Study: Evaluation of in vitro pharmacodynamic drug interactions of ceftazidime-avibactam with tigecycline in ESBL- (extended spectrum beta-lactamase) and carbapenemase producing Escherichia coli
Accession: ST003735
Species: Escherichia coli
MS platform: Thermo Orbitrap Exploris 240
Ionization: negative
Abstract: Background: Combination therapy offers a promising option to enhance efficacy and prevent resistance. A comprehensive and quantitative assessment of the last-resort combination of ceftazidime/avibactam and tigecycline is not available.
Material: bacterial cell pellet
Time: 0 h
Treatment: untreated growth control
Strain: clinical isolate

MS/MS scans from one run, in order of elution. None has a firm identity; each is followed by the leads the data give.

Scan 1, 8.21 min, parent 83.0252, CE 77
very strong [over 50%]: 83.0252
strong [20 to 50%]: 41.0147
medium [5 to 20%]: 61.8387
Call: C3H3N2O-; most likely C3H4N2O as [M-H]-. No structure assigned. A better scan would help confirm this. Estimated probability 0.91.
Ranked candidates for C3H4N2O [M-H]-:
  N-cyanoacetamide, CC(=O)NC#N (33%)
  something else (67%)

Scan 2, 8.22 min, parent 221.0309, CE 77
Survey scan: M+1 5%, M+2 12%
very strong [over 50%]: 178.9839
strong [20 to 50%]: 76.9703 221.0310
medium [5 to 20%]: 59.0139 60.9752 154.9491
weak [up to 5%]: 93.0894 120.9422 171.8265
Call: Likely inorganic or metal-containing ion. Estimated probability 0.80.

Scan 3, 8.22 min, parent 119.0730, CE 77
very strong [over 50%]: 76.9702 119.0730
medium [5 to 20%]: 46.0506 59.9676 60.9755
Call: Likely inorganic or metal-containing ion. Estimated probability 0.80. The spectrum may be mixed.

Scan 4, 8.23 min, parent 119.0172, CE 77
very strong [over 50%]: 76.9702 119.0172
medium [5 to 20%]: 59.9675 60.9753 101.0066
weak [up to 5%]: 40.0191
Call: Tentative composition C4H7O2S-. Class: Sulfonyls. Estimated probability 0.51. The spectrum may be mixed.
Annotated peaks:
  60.9753 = CHOS- (C3H6O lost)
  76.9702 = CHO2S- (C3H6 lost)
  101.0066 = C4H5OS- (H2O lost)
  119.0172 = C4H7O2S- precursor

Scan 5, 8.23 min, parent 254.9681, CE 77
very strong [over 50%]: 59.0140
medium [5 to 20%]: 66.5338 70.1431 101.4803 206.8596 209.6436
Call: Likely salt cluster ion: C6H9O6K2-. A better scan would help confirm this. Estimated probability 0.95. The spectrum may be mixed.

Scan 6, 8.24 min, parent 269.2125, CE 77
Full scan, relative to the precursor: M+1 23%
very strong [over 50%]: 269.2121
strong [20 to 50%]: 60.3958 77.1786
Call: Tentative composition C16H29O3-. A better scan would help confirm this.

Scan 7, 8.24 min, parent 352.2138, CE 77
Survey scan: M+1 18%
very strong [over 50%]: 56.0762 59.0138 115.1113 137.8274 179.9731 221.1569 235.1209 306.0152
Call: Tentative composition C19H30NO5-. A better scan would help confirm this. Some main peaks are unassigned, so the spectrum may be mixed.

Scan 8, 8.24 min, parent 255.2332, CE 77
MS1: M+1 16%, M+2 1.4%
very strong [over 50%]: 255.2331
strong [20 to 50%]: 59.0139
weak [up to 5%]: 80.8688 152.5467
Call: C16H31O2-; most likely C16H32O2 as [M-H]-. No structure assigned. A better scan would help confirm this. Estimated probability 0.85.
Annotated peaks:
  59.0139 = C2H3O2-
  255.2331 = C16H31O2- precursor
Ranked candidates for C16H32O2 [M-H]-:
  Tetradecyl acetate, CCCCCCCCCCCCCCOC(C)=O (19%)
  tetradecan-2-yl acetate, CCCCCCCCCCCCC(C)OC(C)=O (3%)
  something else (78%)
